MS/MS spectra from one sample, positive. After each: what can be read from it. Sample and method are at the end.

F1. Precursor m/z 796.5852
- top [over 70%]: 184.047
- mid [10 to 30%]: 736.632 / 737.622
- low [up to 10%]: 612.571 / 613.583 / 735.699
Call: Ion formula probably C45H83NO8P+. This scan alone may not settle the call. Some main peaks are unassigned, so the spectrum may be mixed. Eluted at 1177 s.

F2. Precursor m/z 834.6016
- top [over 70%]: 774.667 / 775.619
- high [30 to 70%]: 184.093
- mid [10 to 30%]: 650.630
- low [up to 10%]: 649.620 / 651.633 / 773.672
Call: Ion formula probably C48H85NO8P+. This scan alone may not settle the call. Some main peaks are unassigned, so the spectrum may be mixed. Eluted at 1184 s.

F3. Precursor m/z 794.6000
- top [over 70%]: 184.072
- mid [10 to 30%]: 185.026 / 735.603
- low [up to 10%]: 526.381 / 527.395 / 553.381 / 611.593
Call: Ion formula probably C46H83NO7P+. What was isolated is the M+2 isotope of that ion. Eluted at 1186 s.

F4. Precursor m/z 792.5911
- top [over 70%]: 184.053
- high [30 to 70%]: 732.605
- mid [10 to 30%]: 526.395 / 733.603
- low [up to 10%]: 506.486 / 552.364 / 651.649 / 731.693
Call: Tentatively the lipid PC 38:4 (C46H84NO8P, [M+H-H2O]+). (p = 0.66). Eluted at 1190 s.

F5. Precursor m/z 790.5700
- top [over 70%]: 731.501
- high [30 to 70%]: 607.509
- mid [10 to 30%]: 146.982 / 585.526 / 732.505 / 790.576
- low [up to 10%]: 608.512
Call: Fragments: 731.501 C41H73NaO7P+, 585.526 C39H69O3+. Ion C44H82NNaO7P+, likely [M+Na]+ of C44H82NO7P; structure open. Likely class: Glycerophospholipids. (p = 0.77). Eluted at 1194 s.

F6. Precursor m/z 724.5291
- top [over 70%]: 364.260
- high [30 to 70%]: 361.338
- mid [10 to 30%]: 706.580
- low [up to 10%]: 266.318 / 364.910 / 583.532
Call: Ion formula probably C41H75NO7P+. Likely class: Glycerophospholipids. (p = 0.82). Eluted at 1208 s.

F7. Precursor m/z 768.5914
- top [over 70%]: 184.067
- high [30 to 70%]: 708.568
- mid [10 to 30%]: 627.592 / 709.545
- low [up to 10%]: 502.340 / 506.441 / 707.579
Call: Ion formula probably C44H83NO7P+. This scan alone may not settle the call. Eluted at 1210 s.

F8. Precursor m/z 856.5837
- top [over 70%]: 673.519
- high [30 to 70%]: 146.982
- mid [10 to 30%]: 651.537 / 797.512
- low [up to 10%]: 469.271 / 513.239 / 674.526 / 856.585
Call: Neutral losses: C3H9N to 797.512. Peaks explained: 797.512 C45H75NaO8P+, 651.537 C43H71O4+, 513.239 C27H39NaO6P+, 146.982 C2H5NaO4P+. Tentatively the lipid PC 40:6 (C48H84NO8P, [M+Na]+). (p = 0.61). Eluted at 1212 s.

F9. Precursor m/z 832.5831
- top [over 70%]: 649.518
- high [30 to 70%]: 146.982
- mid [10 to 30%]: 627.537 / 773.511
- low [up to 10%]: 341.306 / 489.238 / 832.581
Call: Neutral losses: C3H9N to 773.511. Main product ions: 773.511 C43H75NaO8P+, 146.982 C2H5NaO4P+. Tentatively the lipid PC 38:4 (C46H84NO8P, [M+Na]+). (p = 0.50). Eluted at 1237 s.

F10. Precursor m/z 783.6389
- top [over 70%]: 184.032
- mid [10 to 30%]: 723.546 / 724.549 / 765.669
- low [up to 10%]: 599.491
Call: Probably SM 40:3;O2, C45H87N2O6P, as [M+H]+. This scan alone may not settle the call. (p = 0.85). Eluted at 1239 s.

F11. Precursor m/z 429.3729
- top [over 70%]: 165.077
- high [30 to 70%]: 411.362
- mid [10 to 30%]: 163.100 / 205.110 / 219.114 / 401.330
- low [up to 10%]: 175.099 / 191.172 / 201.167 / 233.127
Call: Neutral losses: H2O to 411.362. Ion formula C29H49O2+; adduct and structure open. This scan alone may not settle the call. Some main peaks are unassigned, so the spectrum may be mixed. Eluted at 1245 s.

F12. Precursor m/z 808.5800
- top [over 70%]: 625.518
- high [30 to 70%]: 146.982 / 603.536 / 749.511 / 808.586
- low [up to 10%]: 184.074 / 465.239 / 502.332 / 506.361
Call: Assigned ions: 749.511 C41H75NaO8P+, 146.982 C2H5NaO4P+. Ion formula probably C44H84NNaO8P+. Likely class: Glycerophospholipids. (p = 0.64). Eluted at 1247 s.

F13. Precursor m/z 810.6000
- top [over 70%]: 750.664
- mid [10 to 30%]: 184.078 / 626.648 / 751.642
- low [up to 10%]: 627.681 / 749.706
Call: Ion formula probably C46H85NO8P+. This scan alone may not settle the call. Some main peaks are unassigned, so the spectrum may be mixed. Eluted at 1251 s.

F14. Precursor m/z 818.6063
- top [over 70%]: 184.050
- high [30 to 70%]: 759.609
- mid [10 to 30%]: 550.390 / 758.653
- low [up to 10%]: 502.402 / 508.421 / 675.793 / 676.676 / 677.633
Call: Tentatively the lipid PC O-40:7 (C48H84NO7P, [M+H]+). This scan alone may not settle the call. (p = 0.67). Eluted at 1262 s.

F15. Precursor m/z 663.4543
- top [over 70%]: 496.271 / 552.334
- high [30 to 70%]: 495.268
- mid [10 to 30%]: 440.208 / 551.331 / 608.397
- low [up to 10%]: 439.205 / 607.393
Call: Peaks explained: 551.331 C34H48O4P+, 495.268 C30H40O4P+, 439.205 C26H32O4P+. [M+H]+ of C42H63O4P, probably Tris(2,4-di-tert-butylphenyl)phosphate, CC(C)(C)c1ccc(OP(=O)(Oc2ccc(C(C)(C)C)cc2C(C)(C)C)Oc2ccc(C(C)(C)C)cc2C(C)(C)C)c(C(C)(C)C)c1. Eluted at 1264 s.

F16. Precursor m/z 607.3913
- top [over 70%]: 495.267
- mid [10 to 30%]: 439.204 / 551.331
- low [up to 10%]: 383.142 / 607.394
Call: Neutral losses: C4H8 to 551.331. Main product ions: 551.331 C34H48O4P+, 495.267 C30H40O4P+, 439.204 C26H32O4P+. Ion C38H56O4P+, likely [M+H]+ of C38H55O4P; structure open. Likely class: Organic phosphoric acids and derivatives. (p = 0.88). Eluted at 1266 s.
Chance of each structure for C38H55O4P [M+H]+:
  CC(C)(C)c1ccc(OP(=O)(Oc2ccc(C(C)(C)C)cc2C(C)(C)C)Oc2ccc(C(C)(C)C)cc2C(C)(C)C)cc1 (in silico), p=16%
  (2-tert-butylphenyl) bis(2,4-ditert-butylphenyl) phosphate, CC(C)(C)c1ccc(OP(=O)(Oc2ccccc2C(C)(C)C)Oc2ccc(C(C)(C)C)cc2C(C)(C)C)c(C(C)(C)C)c1, p=4%
  none of these, p=80%

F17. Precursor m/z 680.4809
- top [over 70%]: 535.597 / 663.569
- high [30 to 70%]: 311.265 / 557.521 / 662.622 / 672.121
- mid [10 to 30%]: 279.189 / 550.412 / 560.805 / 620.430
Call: Ion formula probably C42H67NO4P+. Another ion of the same compound would help confirm this. Eluted at 1271 s.

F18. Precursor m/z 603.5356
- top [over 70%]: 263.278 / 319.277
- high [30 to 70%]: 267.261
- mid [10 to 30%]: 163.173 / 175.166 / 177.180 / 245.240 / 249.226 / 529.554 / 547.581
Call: Ion formula probably C39H71O4+. Eluted at 1275 s.

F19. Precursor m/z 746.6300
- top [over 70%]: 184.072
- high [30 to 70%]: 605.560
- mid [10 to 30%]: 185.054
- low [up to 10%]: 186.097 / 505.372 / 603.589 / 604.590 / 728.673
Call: Ion formula probably C42H86N2O6P+. What was isolated is the M+1 isotope of that ion. Eluted at 1275 s.

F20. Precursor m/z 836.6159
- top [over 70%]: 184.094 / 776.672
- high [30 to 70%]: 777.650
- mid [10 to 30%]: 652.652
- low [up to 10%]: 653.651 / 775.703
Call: Ion formula probably C48H87NO8P+. This scan alone may not settle the call. Eluted at 1277 s.

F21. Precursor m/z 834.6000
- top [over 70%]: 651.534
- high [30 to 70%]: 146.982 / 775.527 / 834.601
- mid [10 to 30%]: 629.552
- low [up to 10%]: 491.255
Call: Neutral losses: C3H9N to 775.527. Main product ions: 775.527 C43H77NaO8P+, 146.982 C2H5NaO4P+. Ion formula probably C46H86NNaO8P+. Likely class: Glycerophospholipids. (p = 0.59). Eluted at 1285 s.

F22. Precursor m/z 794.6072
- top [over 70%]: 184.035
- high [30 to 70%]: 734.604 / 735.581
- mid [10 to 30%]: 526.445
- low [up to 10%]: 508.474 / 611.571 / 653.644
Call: Ion formula probably C46H85NO7P+. This scan alone may not settle the call. Eluted at 1294 s.

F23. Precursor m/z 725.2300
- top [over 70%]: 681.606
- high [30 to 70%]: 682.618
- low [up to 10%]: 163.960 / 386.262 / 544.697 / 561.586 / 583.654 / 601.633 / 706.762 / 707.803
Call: Ion formula probably C33H41O18+. This scan alone may not settle the call. Some main peaks are unassigned, so the spectrum may be mixed. Eluted at 1303 s.

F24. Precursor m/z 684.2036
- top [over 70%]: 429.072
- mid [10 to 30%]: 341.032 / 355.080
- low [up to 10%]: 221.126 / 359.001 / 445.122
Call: Reads as siloxane background ion. This scan alone may not settle the call. (p = 0.93). Eluted at 1307 s.

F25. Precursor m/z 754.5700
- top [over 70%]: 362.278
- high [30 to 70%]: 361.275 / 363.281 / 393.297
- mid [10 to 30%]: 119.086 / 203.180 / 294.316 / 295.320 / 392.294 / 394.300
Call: Small ions: 119.086 C9H11+. No formula scored well. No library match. Eluted at 1310 s.

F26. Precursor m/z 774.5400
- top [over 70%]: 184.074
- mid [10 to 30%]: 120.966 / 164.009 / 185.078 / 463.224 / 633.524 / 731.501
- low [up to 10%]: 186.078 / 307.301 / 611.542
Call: Ion formula probably C43H78NNaO7P+. Likely class: Glycerophospholipids. This scan alone may not settle the call. (p = 0.73). Eluted at 1310 s.

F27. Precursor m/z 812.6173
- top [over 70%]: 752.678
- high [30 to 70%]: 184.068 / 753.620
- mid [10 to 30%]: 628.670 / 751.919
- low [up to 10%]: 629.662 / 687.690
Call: Fragments: 753.620 C45H86O6P+, 629.662 C44H85O+. Ion formula C46H87NO8P+; adduct and structure open. Some main peaks are unassigned, so the spectrum may be mixed. Eluted at 1314 s.

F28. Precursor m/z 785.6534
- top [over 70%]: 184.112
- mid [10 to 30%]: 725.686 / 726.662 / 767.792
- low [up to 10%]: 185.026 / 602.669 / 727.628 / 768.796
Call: Ion C45H90N2O6P+, likely [M+H]+ of C45H89N2O6P; structure open. (p = 0.75). Eluted at 1314 s.

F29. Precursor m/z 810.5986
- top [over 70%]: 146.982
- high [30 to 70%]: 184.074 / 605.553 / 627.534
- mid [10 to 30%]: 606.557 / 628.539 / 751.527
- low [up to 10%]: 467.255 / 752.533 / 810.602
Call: Neutral losses: C3H9N to 751.527. Ion formula C44H86NNaO8P+; adduct and structure open. This scan alone may not settle the call. (p = 0.92). Eluted at 1316 s.

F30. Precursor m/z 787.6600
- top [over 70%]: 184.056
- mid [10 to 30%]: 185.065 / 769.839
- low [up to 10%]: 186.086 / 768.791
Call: Ion formula probably C45H90N2O6P+. What was isolated is the M+2 isotope of that ion. Eluted at 1316 s.

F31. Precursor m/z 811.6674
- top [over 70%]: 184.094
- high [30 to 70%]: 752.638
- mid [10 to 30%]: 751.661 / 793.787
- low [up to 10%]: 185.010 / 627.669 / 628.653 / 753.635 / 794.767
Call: Ion formula probably C47H92N2O6P+. This scan alone may not settle the call. Eluted at 1324 s.

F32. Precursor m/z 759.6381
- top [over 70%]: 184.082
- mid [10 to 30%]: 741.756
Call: Ion formula probably C43H88N2O6P+. Eluted at 1333 s.

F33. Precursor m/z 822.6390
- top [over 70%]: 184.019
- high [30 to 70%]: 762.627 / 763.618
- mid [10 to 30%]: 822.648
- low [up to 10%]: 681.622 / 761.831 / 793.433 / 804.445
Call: Ion formula probably C48H89NO7P+. This scan alone may not settle the call. Eluted at 1337 s.

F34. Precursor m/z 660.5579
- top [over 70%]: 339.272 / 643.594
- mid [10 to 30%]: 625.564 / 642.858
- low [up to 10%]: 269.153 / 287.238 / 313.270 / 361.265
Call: Ion formula C41H74NO5+; adduct and structure open. This scan alone may not settle the call. Some main peaks are unassigned, so the spectrum may be mixed. Eluted at 1338 s.

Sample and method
Acquired on: LTQ Velos ETD
Study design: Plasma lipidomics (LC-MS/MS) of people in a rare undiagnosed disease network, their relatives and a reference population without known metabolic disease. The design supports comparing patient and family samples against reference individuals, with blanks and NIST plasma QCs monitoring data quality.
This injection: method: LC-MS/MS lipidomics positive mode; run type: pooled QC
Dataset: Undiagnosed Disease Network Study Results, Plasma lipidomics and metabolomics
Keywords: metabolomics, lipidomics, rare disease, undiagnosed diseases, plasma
